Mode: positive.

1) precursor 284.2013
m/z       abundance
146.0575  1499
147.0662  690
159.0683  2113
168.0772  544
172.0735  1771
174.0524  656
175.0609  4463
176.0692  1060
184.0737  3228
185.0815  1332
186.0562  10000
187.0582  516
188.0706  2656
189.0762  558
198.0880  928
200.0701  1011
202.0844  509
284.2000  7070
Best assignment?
Likely calcium adduct ion: CaC13H30N3O+. RT 4.7 min.

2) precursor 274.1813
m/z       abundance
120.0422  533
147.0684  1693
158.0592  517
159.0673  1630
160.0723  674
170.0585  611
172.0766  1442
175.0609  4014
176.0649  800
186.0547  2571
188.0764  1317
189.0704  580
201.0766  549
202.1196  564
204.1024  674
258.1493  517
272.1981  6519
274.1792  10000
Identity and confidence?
C17H24NO2+; most likely C17H23NO2 as [M+H]+. No structure assigned. RT 4.7 min.

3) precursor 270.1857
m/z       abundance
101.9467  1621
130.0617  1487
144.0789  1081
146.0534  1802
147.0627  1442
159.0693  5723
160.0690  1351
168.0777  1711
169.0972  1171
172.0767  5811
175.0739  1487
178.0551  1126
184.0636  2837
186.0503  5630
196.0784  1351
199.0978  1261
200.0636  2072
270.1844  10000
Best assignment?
Best ion formula, uncertain: C18H24NO+. Some main peaks are unassigned, so the spectrum may be mixed. RT 4.7 min.

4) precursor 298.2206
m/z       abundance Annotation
158.0601  212
159.0682  4761
160.0723  665
172.0760  5737      C11H10NO+ (loss of C9H18)
173.0819  1318
184.0748  484       C12H10NO+ (loss of C8H18)
186.0908  385       C12H12NO+ (loss of C8H16)
198.0906  392       C13H12NO+ (loss of C7H16)
210.0901  194
296.2014  582
298.2189  10000     C20H28NO+ precursor
Annotation?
Tentatively CCCCCCCCC=CCc1cc(=O)c2ccccc2[nH]1 or a related isomer (C20H27NO, [M+H]+). RT 4.7 min.
Candidates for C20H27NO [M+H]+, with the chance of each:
- CCCCCCCCC=CCc1cc(=O)c2ccccc2[nH]1 (53%)
- 2-[(E)-dec-1-enyl]-1-methylquinolin-4-one, CCCCCCCCC=Cc1cc(=O)c2ccccc2n1C (6%)
- 2-octyl-1-prop-1-enylquinolin-4-one, CC=Cn1c(CCCCCCCC)cc(=O)c2ccccc21 (4%)
- none of these (37%)

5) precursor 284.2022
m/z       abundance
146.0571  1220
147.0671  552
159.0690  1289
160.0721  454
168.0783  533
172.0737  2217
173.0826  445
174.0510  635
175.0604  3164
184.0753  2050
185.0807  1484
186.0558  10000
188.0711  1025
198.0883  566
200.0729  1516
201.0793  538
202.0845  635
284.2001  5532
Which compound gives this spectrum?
Likely calcium adduct ion: CaC13H30N3O+. RT 4.7 min.

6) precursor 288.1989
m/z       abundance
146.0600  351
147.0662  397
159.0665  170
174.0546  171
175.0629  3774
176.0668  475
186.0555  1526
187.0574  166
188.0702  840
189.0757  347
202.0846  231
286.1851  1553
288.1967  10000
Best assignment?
Likely calcium adduct ion: CaC17H30N+. RT 4.8 min.

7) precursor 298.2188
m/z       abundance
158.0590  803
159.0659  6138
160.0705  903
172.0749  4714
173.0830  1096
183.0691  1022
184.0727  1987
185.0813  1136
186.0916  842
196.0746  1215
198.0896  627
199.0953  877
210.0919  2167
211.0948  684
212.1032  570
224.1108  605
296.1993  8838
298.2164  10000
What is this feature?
Best ion formula, uncertain: C20H28NO+. A better scan would help confirm this. RT 4.8 min.

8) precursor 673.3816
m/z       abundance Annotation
128.9879  862
140.0523  882
169.0456  942       C6H10NaO4+
211.1321  1162
286.1736  681
288.2260  721
302.1994  621
315.1063  1824
317.1389  641
333.1158  902
359.2469  621       C19H35O6+
381.2653  5293
382.2642  982
503.2318  2245
504.2444  1162
527.3215  1223
550.8320  782
673.3791  10000     C32H58NaO13+ precursor
Which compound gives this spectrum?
Best ion formula, uncertain: C32H58NaO13+. A better scan would help confirm this. RT 4.8 min.
Candidates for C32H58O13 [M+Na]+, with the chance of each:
- Rha-Rha-C10-C10, CCCCCCCC(CC(=O)O)OC(=O)CC(CCCCCCC)OC1OC(C)C(O)C(O)C1OC1OC(C)C(O)C(O)C1O (28%)
- CCCCCC(C)C(CC(=O)O)OC(=O)CC(OC1OC(C)C(O)C(O)C1OC1OC(C)C(O)C(O)C1O)C(C)CCCCC (7%)
- CCCCCCCC(CC(=O)O)OC(=O)CC(CCCCCCC)OC1OC(C)C(O)C(OC2OC(C)C(O)C(O)C2O)C1O (6%)
- none of these (59%)

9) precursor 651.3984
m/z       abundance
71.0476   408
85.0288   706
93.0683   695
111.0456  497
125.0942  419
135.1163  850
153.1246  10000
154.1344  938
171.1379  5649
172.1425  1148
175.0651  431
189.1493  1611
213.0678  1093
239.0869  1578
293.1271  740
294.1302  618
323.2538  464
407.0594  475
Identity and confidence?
C32H59O13+; most likely C32H58O13 as [M+H]+. No structure assigned. Some main peaks are unassigned, so the spectrum may be mixed. RT 4.8 min.

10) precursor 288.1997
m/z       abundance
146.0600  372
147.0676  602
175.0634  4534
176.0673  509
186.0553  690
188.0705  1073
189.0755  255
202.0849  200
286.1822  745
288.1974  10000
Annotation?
Likely magnesium adduct ion: MgC14H29N2ONa+. RT 4.8 min.

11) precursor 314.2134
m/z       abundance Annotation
146.0583  689       C9H8NO+ (loss of C11H20O)
147.0685  586
158.0570  406
159.0660  1439
160.0704  643
162.0542  560       C9H8NO2+ (loss of C11H20)
172.0746  915       C11H10NO+ (loss of C9H18O)
174.0564  961       C10H8NO2+ (loss of C10H20)
175.0611  2052
176.0674  339
184.0773  997       C12H10NO+ (loss of C8H18O)
188.0676  1450
198.0911  853       C13H12NO+ (loss of C7H16O)
200.0718  417       C12H10NO2+ (loss of C8H18)
212.1097  375
296.2062  411
312.2288  3157
314.2106  10000     C20H28NO2+ precursor
Best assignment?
Best ion formula, uncertain: C20H28NO2+. RT 4.8 min.
Candidates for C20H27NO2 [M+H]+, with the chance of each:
- 1-hydroxy-2-[(Z)-undec-4-enyl]quinolin-4-one, CCCCCCC=CCCCc1cc(=O)c2ccccc2n1O (7%)
- 1-methoxy-3-methyl-2-[(E)-non-2-enyl]quinolin-4-one, CCCCCCC=CCc1c(C)c(=O)c2ccccc2n1OC (5%)
- none of these (88%)

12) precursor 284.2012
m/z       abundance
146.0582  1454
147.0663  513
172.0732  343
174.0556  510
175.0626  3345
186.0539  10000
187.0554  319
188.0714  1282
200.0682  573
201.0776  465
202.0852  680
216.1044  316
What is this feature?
Likely calcium adduct ion: CaC13H30N3O+. RT 4.8 min.

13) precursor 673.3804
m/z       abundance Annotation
85.0288   1310      C4H5O2+
142.9791  1022
169.0373  1150
170.9904  927
211.1259  1661
257.0031  1086
261.1582  1022
288.1936  2013
301.1920  991
315.1009  3674
333.1092  927
353.1479  1054
363.2448  991
381.2615  10000
382.2740  1118
503.2500  2556
527.3245  1821
673.3826  9268      C32H58NaO13+ precursor
What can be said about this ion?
Best ion formula, uncertain: C32H58NaO13+. RT 4.8 min.
Candidates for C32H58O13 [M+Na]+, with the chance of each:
- Rha-Rha-C10-C10, CCCCCCCC(CC(=O)O)OC(=O)CC(CCCCCCC)OC1OC(C)C(O)C(O)C1OC1OC(C)C(O)C(O)C1O (38%)
- none of these (62%)

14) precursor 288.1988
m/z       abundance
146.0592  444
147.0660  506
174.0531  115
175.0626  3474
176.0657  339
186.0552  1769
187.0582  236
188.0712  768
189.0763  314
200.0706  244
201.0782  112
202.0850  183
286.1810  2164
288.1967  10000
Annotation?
Likely calcium adduct ion: CaC17H30N+. RT 4.8 min.

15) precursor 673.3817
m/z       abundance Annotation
161.0623  618
169.0416  682
211.1329  661
221.0214  704
272.2754  555
286.1690  618
315.1027  9595
318.1162  576
329.1237  725
333.1275  661
381.2607  10000
382.2631  1620
503.2410  1663      C22H40NaO11+ (loss of C10H18O2)
504.2554  1279
527.3146  1813      C26H48NaO9+ (loss of C6H10O4)
528.3191  1300
555.2245  618
673.3726  6694      C32H58NaO13+ precursor
What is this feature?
Tentatively Rha-Rha-C10-C10, CCCCCCCC(CC(=O)O)OC(=O)CC(CCCCCCC)OC1OC(C)C(O)C(O)C1OC1OC(C)C(O)C(O)C1O or a related isomer (C32H58O13, [M+Na]+). Likely class: Fatty Acyls. RT 4.9 min.
Candidates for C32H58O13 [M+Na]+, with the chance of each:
- Rha-Rha-C10-C10, CCCCCCCC(CC(=O)O)OC(=O)CC(CCCCCCC)OC1OC(C)C(O)C(O)C1OC1OC(C)C(O)C(O)C1O (63%)
- CCCCCCCC(CC(=O)O)OC(=O)CC(CCCCCCC)OC1OC(C)C(O)C(OC2OC(C)C(O)C(O)C2O)C1O (6%)
- CCCCCCCC(CC(=O)O)OC(=O)CC(CCCCCCC)OC1(OC2OC(C)C(O)C(O)C2O)COC(C)C(O)C1O (5%)
- CCCCCC(C)C(CC(=O)O)OC(=O)CC(OC1OC(C)C(O)C(O)C1OC1OC(C)C(O)C(O)C1O)C(C)CCCCC (4%)
- none of these (22%)

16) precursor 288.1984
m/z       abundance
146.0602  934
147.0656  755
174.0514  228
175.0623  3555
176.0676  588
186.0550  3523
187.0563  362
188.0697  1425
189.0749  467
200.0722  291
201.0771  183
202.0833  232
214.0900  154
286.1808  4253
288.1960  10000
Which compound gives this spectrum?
Ion formula C18H26NO2+; adduct and structure open. RT 4.9 min.

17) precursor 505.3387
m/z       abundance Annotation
69.0721   513
71.0459   381
107.0876  484
110.1031  425
129.1257  454       C8H17O+
135.1180  1422      C10H15+
136.1180  484
153.1284  10000     C10H17O+
154.1297  718
163.1399  454
171.1362  2932      C10H19O2+
172.1457  909
181.0616  454
220.8796  469
260.1502  425
286.2174  396
313.0438  425
316.2209  410
What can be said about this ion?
[M+H]+ of C26H48O9; probably Rha-C10-C10, CCCCCCCC(CC(=O)O)OC(=O)CC(CCCCCCC)OC1OC(C)C(O)C(O)C1O or a near isomer. RT 4.9 min.
Candidates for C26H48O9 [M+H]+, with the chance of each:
- Rha-C10-C10, CCCCCCCC(CC(=O)O)OC(=O)CC(CCCCCCC)OC1OC(C)C(O)C(O)C1O (76%)
- none of these (24%)

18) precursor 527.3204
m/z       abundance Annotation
169.0409  975
183.1085  1011
193.1174  975
211.1308  3972
212.1109  1185
233.0156  1115
245.1071  1917
260.1693  3171
263.0469  1046
270.1865  941
281.0858  975
315.0429  1046
340.3538  1115
357.1920  6167
358.1923  1289
375.2481  1011      C21H36NaO4+ (loss of C5H12O5)
381.2609  10000     C20H38NaO5+ (loss of C6H10O4)
527.3163  5054      C26H48NaO9+ precursor
Identity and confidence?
Tentatively Rha-C10-C10, CCCCCCCC(CC(=O)O)OC(=O)CC(CCCCCCC)OC1OC(C)C(O)C(O)C1O or a related isomer (C26H48O9, [M+Na]+). RT 4.9 min.
Candidates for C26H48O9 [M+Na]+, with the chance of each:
- Rha-C10-C10, CCCCCCCC(CC(=O)O)OC(=O)CC(CCCCCCC)OC1OC(C)C(O)C(O)C1O (60%)
- CC1OC(OCCCCCCCCCC(=O)OCCCCCCCCCC(=O)O)C(O)C(O)C1O (6%)
- CCCCCCCCC(OC(=O)CC(CCCCCCC)OC1OC(C)C(O)C(O)C1O)C(=O)O (3%)
- none of these (31%)

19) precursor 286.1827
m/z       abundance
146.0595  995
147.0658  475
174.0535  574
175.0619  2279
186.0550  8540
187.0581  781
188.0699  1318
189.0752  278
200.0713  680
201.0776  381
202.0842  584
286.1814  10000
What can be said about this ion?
Likely calcium adduct ion: CaC15H29NNa+. RT 4.9 min.

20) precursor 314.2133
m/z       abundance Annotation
146.0589  1488      C9H8NO+ (loss of C11H20O)
147.0670  710
158.0612  293       C10H8NO+ (loss of C10H20O)
159.0665  2991
160.0717  319
162.0553  608       C9H8NO2+ (loss of C11H20)
172.0742  1322      C11H10NO+ (loss of C9H18O)
173.0807  646
174.0572  1024
175.0615  3740
176.0683  892
184.0741  370       C12H10NO+ (loss of C8H18O)
186.0823  688
188.0698  2876      C11H10NO2+ (loss of C9H18)
189.0762  756
202.0842  485       C12H12NO2+ (loss of C8H16)
312.2343  2644
314.2105  10000     C20H28NO2+ precursor
Annotation?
C20H28NO2+; most likely C20H27NO2 as [M+H]+. No structure assigned. RT 4.9 min.
Candidates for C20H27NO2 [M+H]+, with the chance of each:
- 1-hydroxy-2-[(Z)-undec-4-enyl]quinolin-4-one, CCCCCCC=CCCCc1cc(=O)c2ccccc2n1O (27%)
- 1-methoxy-3-methyl-2-[(E)-non-2-enyl]quinolin-4-one, CCCCCCC=CCc1c(C)c(=O)c2ccccc2n1OC (4%)
- none of these (69%)

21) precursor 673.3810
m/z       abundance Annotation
85.0290   641       C4H5O2+
187.0659  504
211.1287  1672      C10H20NaO3+
245.0345  790
263.0500  573
287.1778  607
295.1500  607
315.1054  3997
316.1080  721
333.1169  1753
373.1509  1008
381.2596  8682
382.2621  1787
503.2466  2336
527.3166  1844      C26H48NaO9+ (loss of C6H10O4)
528.3163  1249
537.2124  687
673.3788  10000     C32H58NaO13+ precursor
Annotation?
Tentatively Rha-Rha-C10-C10, CCCCCCCC(CC(=O)O)OC(=O)CC(CCCCCCC)OC1OC(C)C(O)C(O)C1OC1OC(C)C(O)C(O)C1O or a related isomer (C32H58O13, [M+Na]+). RT 5.0 min.
Candidates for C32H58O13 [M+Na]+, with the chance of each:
- Rha-Rha-C10-C10, CCCCCCCC(CC(=O)O)OC(=O)CC(CCCCCCC)OC1OC(C)C(O)C(O)C1OC1OC(C)C(O)C(O)C1O (63%)
- CCCCCCCC(CC(=O)O)OC(=O)CC(CCCCCCC)OC1OC(C)C(O)C(OC2OC(C)C(O)C(O)C2O)C1O (6%)
- CCCCCCCC(CC(=O)O)OC(=O)CC(CCCCCCC)OC1(OC2OC(C)C(O)C(O)C2O)COC(C)C(O)C1O (5%)
- CCCCCC(C)C(CC(=O)O)OC(=O)CC(OC1OC(C)C(O)C(O)C1OC1OC(C)C(O)C(O)C1O)C(C)CCCCC (4%)
- none of these (22%)

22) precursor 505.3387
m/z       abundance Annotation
81.0679   793
95.0868   859       C7H11+
97.0659   1366      C6H9O+
107.0839  771       C8H11+
109.1025  639       C8H13+
135.1150  1256      C10H15+
136.1129  771
153.1268  10000     C10H17O+
154.1309  1344
161.0704  881
171.1391  3149      C10H19O2+
172.1428  683
207.0176  661
300.2244  639
311.0732  727
416.2029  1057
451.2000  683
502.4147  661
Best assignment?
[M+H]+ of C26H48O9; probably Rha-C10-C10, CCCCCCCC(CC(=O)O)OC(=O)CC(CCCCCCC)OC1OC(C)C(O)C(O)C1O or a near isomer. RT 5.0 min.
Candidates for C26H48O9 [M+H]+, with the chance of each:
- Rha-C10-C10, CCCCCCCC(CC(=O)O)OC(=O)CC(CCCCCCC)OC1OC(C)C(O)C(O)C1O (76%)
- none of these (24%)

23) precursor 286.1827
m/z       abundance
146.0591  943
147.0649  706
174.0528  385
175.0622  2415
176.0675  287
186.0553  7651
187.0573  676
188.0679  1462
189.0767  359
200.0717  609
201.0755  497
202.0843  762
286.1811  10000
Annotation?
Likely calcium adduct ion: CaC17H28N+. RT 5.0 min.

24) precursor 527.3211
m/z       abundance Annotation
135.1181  814       C10H15+
169.0471  1890      C6H10NaO4+
192.0470  861
211.1287  7822      C10H20NaO3+
212.1385  718
228.0989  885
293.1818  837
331.1387  742
340.1183  765
357.1856  4307      C16H30NaO7+ (loss of C10H18O2)
358.1904  2177
381.2593  5527      C20H38NaO5+ (loss of C6H10O4)
382.2537  2106
383.2606  1531
388.3999  981
409.1843  885
415.2408  718
527.3218  10000     C26H48NaO9+ precursor
What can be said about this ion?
[M+Na]+ of C26H48O9; probably Rha-C10-C10, CCCCCCCC(CC(=O)O)OC(=O)CC(CCCCCCC)OC1OC(C)C(O)C(O)C1O or a near isomer. RT 5.0 min.
Candidates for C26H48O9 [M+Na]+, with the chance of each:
- Rha-C10-C10, CCCCCCCC(CC(=O)O)OC(=O)CC(CCCCCCC)OC1OC(C)C(O)C(O)C1O (78%)
- none of these (22%)

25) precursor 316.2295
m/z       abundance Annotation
146.0586  856       C9H8NO+ (loss of C11H22O)
147.0651  308
158.0549  338
159.0672  3086
160.0695  401
162.0543  866       C9H8NO2+ (loss of C11H22)
172.0739  951       C11H10NO+ (loss of C9H20O)
174.0522  338
175.0612  3044
176.0672  459
186.0890  887
187.0907  350
188.0692  1714      C11H10NO2+ (loss of C9H20)
189.0747  720
202.0845  263       C12H12NO2+ (loss of C8H18)
298.2180  316       C20H28NO+ (loss of H2O)
314.2112  5146
316.2267  10000     C20H30NO2+ precursor
What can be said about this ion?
C20H30NO2+; most likely C20H29NO2 as [M+H]+. No structure assigned. RT 5.0 min.
Candidates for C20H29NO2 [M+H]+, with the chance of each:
- 1-hydroxy-2-undecylquinolin-4-one, CCCCCCCCCCCc1cc(=O)c2ccccc2n1O (46%)
- 3-hydroxy-2-undecyl-1H-quinolin-4-one, CCCCCCCCCCCc1[nH]c2ccccc2c(=O)c1O (6%)
- 2-decyl-1-hydroxy-3-methylquinolin-4-one, CCCCCCCCCCc1c(C)c(=O)c2ccccc2n1O (4%)
- none of these (44%)

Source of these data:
Species: Pseudomonas aeruginosa
MS platform: microTOF LC
Study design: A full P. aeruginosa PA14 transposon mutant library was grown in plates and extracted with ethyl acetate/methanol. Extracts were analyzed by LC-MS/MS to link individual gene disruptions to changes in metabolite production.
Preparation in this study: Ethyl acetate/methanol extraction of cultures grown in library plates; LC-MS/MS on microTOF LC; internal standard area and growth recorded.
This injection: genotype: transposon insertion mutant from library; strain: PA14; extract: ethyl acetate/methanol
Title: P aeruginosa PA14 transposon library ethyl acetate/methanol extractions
